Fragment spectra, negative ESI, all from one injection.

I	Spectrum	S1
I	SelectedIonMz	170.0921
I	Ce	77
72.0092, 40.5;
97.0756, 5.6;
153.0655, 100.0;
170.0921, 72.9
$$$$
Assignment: Losses from the precursor: NH3 to 153.0655. Retention time: 4.4 min.

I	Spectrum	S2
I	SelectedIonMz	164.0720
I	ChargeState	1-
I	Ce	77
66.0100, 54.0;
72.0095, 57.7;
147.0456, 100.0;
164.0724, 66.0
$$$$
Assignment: Likely formula C9H11NO2 ([M-H]-, ion C9H10NO2-). (p = 0.80). Retention time: 4.4 min.
Peak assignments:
- 164.0724 C9H10NO2- precursor
- 147.0456 C9H7O2-
- 72.0095 C2H2NO2-
Chance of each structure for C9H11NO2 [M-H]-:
- 36% Phenylalanine, NC(Cc1ccccc1)C(=O)O
- 64% not listed

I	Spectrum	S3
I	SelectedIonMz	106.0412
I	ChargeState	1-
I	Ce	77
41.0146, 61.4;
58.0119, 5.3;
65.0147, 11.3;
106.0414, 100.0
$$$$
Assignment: Likely formula C5H5N3 ([M-H]-, ion C5H4N3-). (p = 0.89). Retention time: 4.4 min.
Peak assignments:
- 106.0414 C5H4N3- precursor
- 65.0147 C3HN2-

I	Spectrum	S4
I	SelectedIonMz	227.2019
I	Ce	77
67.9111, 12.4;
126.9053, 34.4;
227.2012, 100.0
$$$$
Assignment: Ion formula probably C14H27O2-. A better scan would help confirm this. Retention time: 4.4 min.

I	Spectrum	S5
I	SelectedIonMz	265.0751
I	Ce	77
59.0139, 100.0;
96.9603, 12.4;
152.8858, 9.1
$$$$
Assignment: Ion formula probably C10H17O6S-. (p = 0.71). Retention time: 4.4 min.
Peak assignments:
- 96.9603 HO4S-
- 59.0139 C2H3O2-

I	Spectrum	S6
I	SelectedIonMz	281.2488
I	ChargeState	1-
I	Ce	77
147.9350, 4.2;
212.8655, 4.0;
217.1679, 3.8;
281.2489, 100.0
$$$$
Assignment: Composition C18H33O2-; not identified further. Retention time: 4.4 min.

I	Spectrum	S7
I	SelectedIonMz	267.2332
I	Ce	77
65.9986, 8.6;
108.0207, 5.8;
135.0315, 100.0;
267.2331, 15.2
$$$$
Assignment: Ion formula probably C17H31O2-. Much of the strong signal is not assigned to this ion. The spectrum may be mixed. Retention time: 4.5 min.

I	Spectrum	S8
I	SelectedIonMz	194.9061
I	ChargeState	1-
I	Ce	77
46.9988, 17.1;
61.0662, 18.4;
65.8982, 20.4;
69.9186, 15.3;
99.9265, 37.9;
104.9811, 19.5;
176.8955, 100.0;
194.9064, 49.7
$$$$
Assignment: Reads as inorganic or metal-containing ion. (p = 0.65). Retention time: 4.5 min.

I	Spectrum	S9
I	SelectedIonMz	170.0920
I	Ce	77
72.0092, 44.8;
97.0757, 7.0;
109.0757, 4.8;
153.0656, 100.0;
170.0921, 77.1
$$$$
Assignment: Losses from the precursor: NH3 to 153.0656. Retention time: 4.5 min.

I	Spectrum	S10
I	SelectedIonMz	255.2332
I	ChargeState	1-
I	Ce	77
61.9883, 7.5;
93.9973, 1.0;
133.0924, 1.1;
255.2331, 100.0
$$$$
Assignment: Ion formula probably C16H31O2-. Retention time: 4.5 min.

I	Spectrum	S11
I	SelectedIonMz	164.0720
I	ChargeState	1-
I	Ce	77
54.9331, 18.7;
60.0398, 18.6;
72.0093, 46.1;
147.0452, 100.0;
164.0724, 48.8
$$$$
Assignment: [M-H]- of C9H11NO2; a weak lead is Phenylalanine, NC(Cc1ccccc1)C(=O)O or something close to it. (p = 0.52). Retention time: 4.5 min.
Peak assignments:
- 164.0724 C9H10NO2- precursor
- 147.0452 C9H7O2-
- 72.0093 C2H2NO2-
Chance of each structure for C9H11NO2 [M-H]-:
- 48% Phenylalanine, NC(Cc1ccccc1)C(=O)O
- 52% not listed

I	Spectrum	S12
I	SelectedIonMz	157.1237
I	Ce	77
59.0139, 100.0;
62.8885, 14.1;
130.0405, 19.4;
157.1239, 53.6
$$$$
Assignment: Likely formula C9H18O2 ([M-H]-, ion C9H17O2-). (p = 0.75) The spectrum may be mixed. Retention time: 4.5 min.
Peak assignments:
- 157.1239 C9H17O2- precursor
- 59.0139 C2H3O2-

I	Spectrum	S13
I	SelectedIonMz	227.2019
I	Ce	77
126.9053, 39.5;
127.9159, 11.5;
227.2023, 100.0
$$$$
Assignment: Composition C14H27O2-; not identified further. A better scan would help confirm this. Retention time: 4.5 min.

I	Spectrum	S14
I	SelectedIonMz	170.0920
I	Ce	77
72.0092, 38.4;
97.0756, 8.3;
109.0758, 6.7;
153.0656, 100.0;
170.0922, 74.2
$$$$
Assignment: Losses from the precursor: NH3 to 153.0656. Retention time: 4.5 min.

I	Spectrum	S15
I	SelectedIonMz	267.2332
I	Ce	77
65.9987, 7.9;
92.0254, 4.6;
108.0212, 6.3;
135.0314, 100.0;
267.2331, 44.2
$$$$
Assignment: Ion formula probably C17H31O2-. Much of the strong signal is not assigned to this ion. The spectrum may be mixed. Retention time: 4.5 min.

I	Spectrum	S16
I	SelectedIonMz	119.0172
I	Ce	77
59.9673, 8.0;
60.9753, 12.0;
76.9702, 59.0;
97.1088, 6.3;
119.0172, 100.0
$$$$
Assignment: Ion formula probably C4H7O2S-. Class: Sulfonyls. (p = 0.51). Retention time: 4.5 min.
Peak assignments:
- 119.0172 C4H7O2S- precursor
- 76.9702 CHO2S-
- 60.9753 CHOS-

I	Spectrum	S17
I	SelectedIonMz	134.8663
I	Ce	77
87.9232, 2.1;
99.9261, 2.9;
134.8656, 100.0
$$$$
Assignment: Reads as inorganic or metal-containing ion. A better scan would help confirm this. (p = 0.78). Retention time: 4.5 min.

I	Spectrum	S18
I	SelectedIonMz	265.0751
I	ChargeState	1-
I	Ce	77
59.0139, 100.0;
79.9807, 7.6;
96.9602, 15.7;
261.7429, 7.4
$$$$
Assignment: Ion formula probably C10H17O6S-. A better scan would help confirm this. (p = 0.89). Retention time: 4.5 min.
Peak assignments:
- 96.9602 HO4S-
- 59.0139 C2H3O2-

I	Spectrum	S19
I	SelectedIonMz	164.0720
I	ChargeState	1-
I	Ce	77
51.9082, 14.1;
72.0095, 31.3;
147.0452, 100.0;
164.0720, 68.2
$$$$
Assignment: Likely formula C9H11NO2 ([M-H]-, ion C9H10NO2-). (p = 0.84). Retention time: 4.5 min.
Peak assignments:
- 164.0720 C9H10NO2- precursor
- 147.0452 C9H7O2-
- 72.0095 C2H2NO2-
Chance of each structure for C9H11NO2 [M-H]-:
- 33% Phenylalanine, NC(Cc1ccccc1)C(=O)O
- 67% not listed

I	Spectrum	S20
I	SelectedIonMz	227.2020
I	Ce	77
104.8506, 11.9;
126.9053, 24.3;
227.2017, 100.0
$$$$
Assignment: Composition C14H27O2-; not identified further. A better scan would help confirm this. Retention time: 4.6 min.

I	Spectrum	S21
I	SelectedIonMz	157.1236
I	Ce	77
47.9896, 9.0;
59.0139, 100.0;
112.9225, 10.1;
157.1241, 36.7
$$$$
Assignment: Likely formula C9H18O2 ([M-H]-, ion C9H17O2-). (p = 0.83) The spectrum may be mixed. Retention time: 4.6 min.
Peak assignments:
- 157.1241 C9H17O2- precursor
- 59.0139 C2H3O2-
Chance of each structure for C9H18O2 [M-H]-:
- 30% Heptyl acetate, CCCCCCCOC(C)=O
- 70% not listed

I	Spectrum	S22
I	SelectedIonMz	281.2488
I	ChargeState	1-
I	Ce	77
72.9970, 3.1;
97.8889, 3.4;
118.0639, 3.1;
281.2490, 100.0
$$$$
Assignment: Composition C18H33O2-; not identified further. Retention time: 4.6 min.

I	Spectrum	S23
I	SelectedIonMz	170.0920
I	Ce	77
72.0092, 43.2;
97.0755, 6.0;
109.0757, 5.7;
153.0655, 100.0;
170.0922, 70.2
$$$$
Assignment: Losses from the precursor: NH3 to 153.0655. Retention time: 4.6 min.

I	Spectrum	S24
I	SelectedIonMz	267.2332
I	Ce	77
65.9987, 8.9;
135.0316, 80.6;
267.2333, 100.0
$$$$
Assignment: Ion formula probably C17H31O2-. Retention time: 4.6 min.

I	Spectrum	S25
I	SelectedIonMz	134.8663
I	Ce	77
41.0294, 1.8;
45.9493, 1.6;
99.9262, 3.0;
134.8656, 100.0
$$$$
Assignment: Reads as inorganic or metal-containing ion. A better scan would help confirm this. (p = 0.78). Retention time: 4.6 min.

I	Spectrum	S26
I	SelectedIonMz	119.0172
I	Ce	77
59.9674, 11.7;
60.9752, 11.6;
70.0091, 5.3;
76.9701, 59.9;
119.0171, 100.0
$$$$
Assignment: Ion formula probably C4H7O2S-. (p = 0.51). Retention time: 4.6 min.
Peak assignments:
- 119.0171 C4H7O2S- precursor
- 76.9701 CHO2S-
- 60.9752 CHOS-

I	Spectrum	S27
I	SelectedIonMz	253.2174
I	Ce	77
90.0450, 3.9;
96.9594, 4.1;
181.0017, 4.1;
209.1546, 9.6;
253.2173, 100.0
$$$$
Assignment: Likely formula C16H30O2 ([M-H]-, ion C16H29O2-). Retention time: 4.6 min.

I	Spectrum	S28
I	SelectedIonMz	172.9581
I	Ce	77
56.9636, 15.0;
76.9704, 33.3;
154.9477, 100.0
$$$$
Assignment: Ion formula probably C2H5O5S2-. A better scan would help confirm this. (p = 0.79) The spectrum may be mixed. Retention time: 4.6 min.
Peak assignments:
- 154.9477 C2H3O4S2-
- 76.9704 CHO2S-

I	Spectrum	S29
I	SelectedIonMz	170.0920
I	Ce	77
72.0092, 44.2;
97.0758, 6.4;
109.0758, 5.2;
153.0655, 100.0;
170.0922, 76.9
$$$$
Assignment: Losses from the precursor: NH3 to 153.0655. Retention time: 4.6 min.

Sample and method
Species: Escherichia coli
Instrument: Thermo Orbitrap Exploris 240
Treatment: untreated growth control
Time: 2 h
Material: bacterial cell pellet
Strain: clinical isolate
Sample: sample source: E coli bacteria medium supernatant
Title: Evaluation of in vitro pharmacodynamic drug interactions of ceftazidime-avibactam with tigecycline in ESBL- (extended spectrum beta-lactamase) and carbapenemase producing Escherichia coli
